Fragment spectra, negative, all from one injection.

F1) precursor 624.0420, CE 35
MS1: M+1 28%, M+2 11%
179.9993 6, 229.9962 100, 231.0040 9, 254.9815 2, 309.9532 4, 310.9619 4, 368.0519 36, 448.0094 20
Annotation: Unknown. RT 6.4 min.

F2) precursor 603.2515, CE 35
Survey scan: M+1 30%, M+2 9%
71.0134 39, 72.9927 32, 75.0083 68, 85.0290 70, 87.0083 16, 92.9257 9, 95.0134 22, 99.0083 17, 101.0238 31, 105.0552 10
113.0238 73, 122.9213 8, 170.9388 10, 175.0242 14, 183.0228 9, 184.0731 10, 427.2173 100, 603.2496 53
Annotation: Candidate ion formulas, none certain: C24H43O17- 0.64; C35H40O7P- 0.35. If C24H43O17-: fragment formulas: 427.2173 C18H35O11-, 175.0242 C6H7O6-, 113.0238 C5H5O3-, 105.0552 C4H9O3-, 101.0238 C4H5O3-, 99.0083 C4H3O3-, 95.0134 C5H3O2-, 87.0083 C3H3O3-, 85.0290 C4H5O2-, 75.0083 C2H3O3-, 72.9927 C2HO3-, 71.0134 C3H3O2-. Precursor loses C6H8O6 to 427.2173. RT 6.4 min.

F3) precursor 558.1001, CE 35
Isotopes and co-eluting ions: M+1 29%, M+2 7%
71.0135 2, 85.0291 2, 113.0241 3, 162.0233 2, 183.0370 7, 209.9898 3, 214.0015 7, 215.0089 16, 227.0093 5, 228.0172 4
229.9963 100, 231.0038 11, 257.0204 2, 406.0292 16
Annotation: No annotation. RT 6.6 min.

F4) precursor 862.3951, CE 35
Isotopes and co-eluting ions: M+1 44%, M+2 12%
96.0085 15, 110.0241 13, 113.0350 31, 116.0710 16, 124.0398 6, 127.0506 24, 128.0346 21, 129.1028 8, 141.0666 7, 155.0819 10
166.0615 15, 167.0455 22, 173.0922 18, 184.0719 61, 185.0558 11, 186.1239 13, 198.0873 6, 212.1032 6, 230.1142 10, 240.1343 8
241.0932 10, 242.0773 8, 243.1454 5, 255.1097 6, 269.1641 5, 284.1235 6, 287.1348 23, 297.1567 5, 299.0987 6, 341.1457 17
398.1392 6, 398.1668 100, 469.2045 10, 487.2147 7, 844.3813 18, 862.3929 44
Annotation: Likely formula C38H57N9O14 ([M-H]-, ion C38H56N9O14-). RT 6.7 min.
Fragment ions: 862.3929 = C38H56N9O14- precursor; 844.3813 = C38H54N9O13-; 469.2045 = C23H33O10-; 297.1567 = C14H17N8-; 287.1348 = C11H19N4O5-; 284.1235 = C12H18N3O5-; 269.1641 = C17H21N2O-; 255.1097 = C11H11N8-; 243.1454 = C10H19N4O3-; 242.0773 = C9H12N3O5-; 241.0932 = C9H13N4O4-; 240.1343 = C11H18N3O3-; 212.1032 = C9H14N3O3-; 198.0873 = C8H12N3O3-; 186.1239 = C8H16N3O2-; 185.0558 = C7H9N2O4-; 184.0719 = C7H10N3O3-; 173.0922 = C7H13N2O3-; 167.0455 = C7H7N2O3-; 166.0615 = C7H8N3O2-; 155.0819 = C7H11N2O2-; 141.0666 = C6H9N2O2-; 129.1028 = C6H13N2O-; 128.0346 = C5H6NO3-; 127.0506 = C5H7N2O2-; 124.0398 = C6H6NO2-; 116.0710 = C5H10NO2-; 113.0350 = C4H5N2O2-; 110.0241 = C5H4NO2-; 96.0085 = C4H2NO2-

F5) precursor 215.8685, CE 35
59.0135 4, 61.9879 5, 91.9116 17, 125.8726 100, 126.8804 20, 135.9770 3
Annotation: Likely inorganic or metal-containing ion. RT 6.9 min.

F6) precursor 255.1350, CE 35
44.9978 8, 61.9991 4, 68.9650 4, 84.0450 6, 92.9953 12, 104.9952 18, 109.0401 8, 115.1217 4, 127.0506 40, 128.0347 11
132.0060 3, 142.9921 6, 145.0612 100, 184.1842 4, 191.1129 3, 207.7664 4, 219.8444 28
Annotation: Best ion formula, uncertain: C12H19N2O4-. This spectrum alone may not be enough to confirm it. The spectrum may be mixed. RT 7.0 min.
Possible structures for C12H20N2O4 [M-H]- (probability): 5-amino-2-(hept-2-enoylamino)-5-oxopentanoic acid, CCCCC=CC(=O)NC(CCC(N)=O)C(=O)O (in silico): 0.08; N(2)-[(2E)-3-methylhex-2-enoyl]-glutamine, CCCC(C)=CC(=O)NC(CCC(N)=O)C(=O)O: 0.05; not listed: 0.87
Fragment ions: 145.0612 = C5H9N2O3-; 128.0347 = C5H6NO3-; 127.0506 = C5H7N2O2-; 109.0401 = C5H5N2O-; 84.0450 = C4H6NO-; 44.9978 = CHO2-

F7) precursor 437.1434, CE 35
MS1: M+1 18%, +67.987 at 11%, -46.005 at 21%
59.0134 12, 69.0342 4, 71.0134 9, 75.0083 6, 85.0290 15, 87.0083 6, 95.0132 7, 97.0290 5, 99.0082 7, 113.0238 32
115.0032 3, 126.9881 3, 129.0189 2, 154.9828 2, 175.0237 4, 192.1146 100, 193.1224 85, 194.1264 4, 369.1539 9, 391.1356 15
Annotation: Best ion formula, uncertain: C19H26NaO10-. Another ion of the same compound would help confirm this. RT 7.1 min.
Fragment ions: 391.1356 = C18H24NaO8-; 369.1539 = C18H25O8-; 193.1224 = C12H17O2-; 192.1146 = C12H16O2-•; 175.0237 = C6H7O6-; 113.0238 = C5H5O3-; 99.0082 = C4H3O3-; 97.0290 = C5H5O2-; 95.0132 = C5H3O2-; 87.0083 = C3H3O3-; 85.0290 = C4H5O2-; 75.0083 = C2H3O3-; 71.0134 = C3H3O2-; 59.0134 = C2H3O2-

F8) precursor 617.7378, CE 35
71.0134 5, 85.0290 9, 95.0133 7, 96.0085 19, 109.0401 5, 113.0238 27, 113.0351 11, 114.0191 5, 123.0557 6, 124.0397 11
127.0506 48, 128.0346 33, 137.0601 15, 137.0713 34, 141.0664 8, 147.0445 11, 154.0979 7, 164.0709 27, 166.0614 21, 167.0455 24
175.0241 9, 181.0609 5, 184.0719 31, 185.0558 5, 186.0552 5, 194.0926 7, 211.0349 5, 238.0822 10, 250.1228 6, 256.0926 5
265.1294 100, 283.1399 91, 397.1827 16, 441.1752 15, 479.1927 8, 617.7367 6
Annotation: Likely multiply charged ion. Another ion of the same compound would help confirm this. The spectrum may be mixed. RT 7.2 min.

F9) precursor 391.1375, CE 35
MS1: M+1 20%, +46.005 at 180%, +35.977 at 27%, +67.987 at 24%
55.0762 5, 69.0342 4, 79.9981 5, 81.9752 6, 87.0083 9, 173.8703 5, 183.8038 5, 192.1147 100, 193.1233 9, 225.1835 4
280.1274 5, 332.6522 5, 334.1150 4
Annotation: Tentatively CC(C)c1cc(OC2OC(C(=O)O)C(O)C(O)C2O)cc(C(C)C)c1O or a related isomer (C18H26O8, [M+Na-2H]-). Another ion of the same compound would help confirm this. RT 7.4 min.
Fragment ions: 193.1233 = C12H17O2-; 192.1147 = C12H16O2-•; 87.0083 = C3H3O3-; 69.0342 = C4H5O-

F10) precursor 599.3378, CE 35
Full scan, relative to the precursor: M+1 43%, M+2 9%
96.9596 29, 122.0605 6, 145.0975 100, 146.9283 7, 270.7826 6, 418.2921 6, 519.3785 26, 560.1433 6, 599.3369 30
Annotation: Precursor loses SO3 to 519.3785. RT 7.4 min.

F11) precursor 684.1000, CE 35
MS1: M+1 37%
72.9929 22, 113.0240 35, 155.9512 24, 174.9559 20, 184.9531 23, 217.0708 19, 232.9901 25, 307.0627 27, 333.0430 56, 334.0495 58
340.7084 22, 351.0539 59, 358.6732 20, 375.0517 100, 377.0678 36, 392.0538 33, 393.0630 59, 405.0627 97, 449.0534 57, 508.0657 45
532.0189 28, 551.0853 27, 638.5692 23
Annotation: Candidate ion formulas, none certain: C26H28N3O15P2- 0.33. Precursor loses C6H8O6 to 508.0657. RT 7.5 min.

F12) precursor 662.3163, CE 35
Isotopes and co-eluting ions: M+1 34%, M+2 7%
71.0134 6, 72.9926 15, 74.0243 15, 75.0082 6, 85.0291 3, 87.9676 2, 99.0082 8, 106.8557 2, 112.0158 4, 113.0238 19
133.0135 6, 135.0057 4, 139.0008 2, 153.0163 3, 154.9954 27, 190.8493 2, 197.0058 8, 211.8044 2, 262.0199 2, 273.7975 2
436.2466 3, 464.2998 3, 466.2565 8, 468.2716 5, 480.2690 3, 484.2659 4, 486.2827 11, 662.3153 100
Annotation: Tentatively CC(CCC(=O)NCC(=O)O)C1CCC2C3C(O)CC4CC(OC5OC(C(=O)O)C(O)C(O)C5O)CCC4(C)C3CC(O)C12C or a related isomer (C32H51NO12, [M+Na-2H]-). Class: Steroids and steroid derivatives. Another ion of the same compound would help confirm this. RT 7.6 min.
Fragment ions: 662.3153 = C32H49NNaO12- precursor; 486.2827 = C28H40NO6-; 484.2659 = C26H39NNaO6-; 480.2690 = C24H41NaO8-•; 468.2716 = C26H39NNaO5-; 464.2998 = C26H42NO6-; 262.0199 = C8H8NO9-; 197.0058 = C6H6NaO6-; 154.9954 = C4H4NaO5-; 153.0163 = C5H6NaO4-; 139.0008 = C4H4NaO4-; 135.0057 = C5H4NaO3-; 133.0135 = C4H5O5-; 113.0238 = C5H5O3-; 99.0082 = C4H3O3-; 85.0291 = C4H5O2-; 75.0082 = C2H3O3-; 74.0243 = C2H4NO2-; 72.9926 = C2HO3-; 71.0134 = C3H3O2-

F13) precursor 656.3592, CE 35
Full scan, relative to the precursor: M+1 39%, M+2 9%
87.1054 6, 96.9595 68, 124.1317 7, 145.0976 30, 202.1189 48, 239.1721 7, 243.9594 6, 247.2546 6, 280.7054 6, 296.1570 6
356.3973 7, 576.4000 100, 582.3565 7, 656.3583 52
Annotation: Precursor loses SO3 to 576.4000. RT 7.6 min.

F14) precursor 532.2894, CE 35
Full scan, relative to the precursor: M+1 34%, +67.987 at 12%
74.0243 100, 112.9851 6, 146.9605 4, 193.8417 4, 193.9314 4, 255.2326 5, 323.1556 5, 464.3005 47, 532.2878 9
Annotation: Likely glycocholic acid, CC(CCC(=O)NCC(=O)O)C1CCC2C3C(O)CC4CC(O)CCC4(C)C3CC(O)C12C or a close isomer (C26H43NO6, [M-H+HCOONa]-). Class: Steroids and steroid derivatives. Another ion of the same compound would help confirm this. RT 7.6 min.
Fragment ions: 532.2878 = C27H43NNaO8- precursor; 464.3005 = C26H42NO6-; 255.2326 = C16H31O2-; 112.9851 = C2H2NaO4-; 74.0243 = C2H4NO2-

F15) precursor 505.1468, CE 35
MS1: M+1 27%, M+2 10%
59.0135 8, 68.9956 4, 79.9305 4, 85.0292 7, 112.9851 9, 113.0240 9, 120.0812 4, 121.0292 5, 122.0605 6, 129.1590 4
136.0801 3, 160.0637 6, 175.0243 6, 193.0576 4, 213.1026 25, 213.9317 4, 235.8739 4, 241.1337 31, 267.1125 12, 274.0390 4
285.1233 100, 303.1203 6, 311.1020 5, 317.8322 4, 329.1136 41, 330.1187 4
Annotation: Precursor loses C6H8O6 to 329.1136. RT 7.6 min.

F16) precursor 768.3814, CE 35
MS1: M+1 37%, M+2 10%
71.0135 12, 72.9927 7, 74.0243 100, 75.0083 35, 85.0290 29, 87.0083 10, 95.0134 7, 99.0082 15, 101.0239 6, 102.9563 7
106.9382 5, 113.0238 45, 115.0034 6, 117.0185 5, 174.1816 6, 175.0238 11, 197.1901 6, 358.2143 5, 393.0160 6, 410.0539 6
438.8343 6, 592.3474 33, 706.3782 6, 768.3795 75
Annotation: Precursor loses C6H8O6 to 592.3474. RT 7.7 min.

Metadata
Sample origin: Homo sapiens
Mass spectrometer: Thermo Orbitrap Fusion Lumos Tribrid
Preparation in this study: Bone marrow serum, untargeted LC-MS on Orbitrap Fusion Lumos, HILIC and reversed-phase columns, positive and negative ionisation.
Study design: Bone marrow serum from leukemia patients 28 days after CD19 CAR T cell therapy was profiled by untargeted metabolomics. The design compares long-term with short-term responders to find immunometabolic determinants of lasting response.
Material: bone marrow serum
Treatment: CD19 CAR T cell therapy
Time: day 28 after CAR T infusion
Method: reversed-phase negative
Clinical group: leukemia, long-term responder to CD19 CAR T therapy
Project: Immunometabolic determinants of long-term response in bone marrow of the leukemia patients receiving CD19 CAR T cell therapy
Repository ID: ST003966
